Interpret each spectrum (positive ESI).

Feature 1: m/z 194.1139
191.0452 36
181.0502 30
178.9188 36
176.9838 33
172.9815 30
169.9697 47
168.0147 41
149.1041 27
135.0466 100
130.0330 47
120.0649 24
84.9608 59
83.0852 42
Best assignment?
Small ions: 120.0649 C4H10NO3+, 83.0852 C6H11+. Elutes at 0.6 min.

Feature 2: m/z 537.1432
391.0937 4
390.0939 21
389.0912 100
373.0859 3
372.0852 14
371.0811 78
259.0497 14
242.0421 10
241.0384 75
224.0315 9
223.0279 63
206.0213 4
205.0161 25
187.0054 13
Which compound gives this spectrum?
Tentative formulas, best first: C26H25N4O7S+ (score 0.10, explains 98%). Elutes at 2.4 min.

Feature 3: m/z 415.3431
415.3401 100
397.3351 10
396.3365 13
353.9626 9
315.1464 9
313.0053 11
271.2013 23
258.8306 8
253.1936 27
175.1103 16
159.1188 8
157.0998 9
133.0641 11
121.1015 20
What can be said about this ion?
Small ions: 133.0641 C9H9O+, 121.1015 C9H13+. Elutes at 4.3 min.

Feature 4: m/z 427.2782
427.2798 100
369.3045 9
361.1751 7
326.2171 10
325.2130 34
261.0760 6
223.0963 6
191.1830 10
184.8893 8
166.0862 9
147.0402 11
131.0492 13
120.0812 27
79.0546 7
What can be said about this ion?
Small ions: 166.0862 C9H12NO2+, 79.0546 C6H7+. Elutes at 7.6 min.

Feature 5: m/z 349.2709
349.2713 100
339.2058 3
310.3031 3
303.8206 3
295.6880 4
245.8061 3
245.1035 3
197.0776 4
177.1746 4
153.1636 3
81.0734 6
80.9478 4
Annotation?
Best ion formula, uncertain: C20H38NaO3+. This ion alone may not settle the call. Elutes at 7.6 min.

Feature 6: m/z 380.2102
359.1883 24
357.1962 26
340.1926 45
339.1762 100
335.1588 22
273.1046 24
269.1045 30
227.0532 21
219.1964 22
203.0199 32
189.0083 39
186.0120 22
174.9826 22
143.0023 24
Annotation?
Unknown. Elutes at 7.6 min.

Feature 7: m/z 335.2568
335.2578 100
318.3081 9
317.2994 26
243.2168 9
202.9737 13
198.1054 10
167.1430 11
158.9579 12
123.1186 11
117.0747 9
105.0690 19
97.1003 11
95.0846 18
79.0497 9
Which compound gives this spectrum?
Best ion formula, uncertain: C21H35O3+. This scan alone may not settle the call. Elutes at 8.1 min.

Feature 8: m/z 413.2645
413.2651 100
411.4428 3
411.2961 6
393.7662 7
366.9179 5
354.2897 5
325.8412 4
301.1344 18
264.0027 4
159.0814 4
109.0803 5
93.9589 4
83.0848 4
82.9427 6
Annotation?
Best ion formula, uncertain: C24H38NaO4+. This scan alone may not settle the call. Elutes at 8.2 min.

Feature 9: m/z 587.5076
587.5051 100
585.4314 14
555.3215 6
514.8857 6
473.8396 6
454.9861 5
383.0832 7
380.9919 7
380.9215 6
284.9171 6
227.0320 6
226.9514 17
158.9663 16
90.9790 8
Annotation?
Reads as inorganic or metal-containing ion. Elutes at 10.5 min.

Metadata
Organism: Homo sapiens
Acquired on: impact
Run details: material: feces; time: day 24; clinical group: healthy; extract: ethanol-water (9:1); method: C18 reverse phase, ESI positive, Maxis Impact HD
Data set: Malawi Legume Study
Keywords: Stool, metabolomics
Accession: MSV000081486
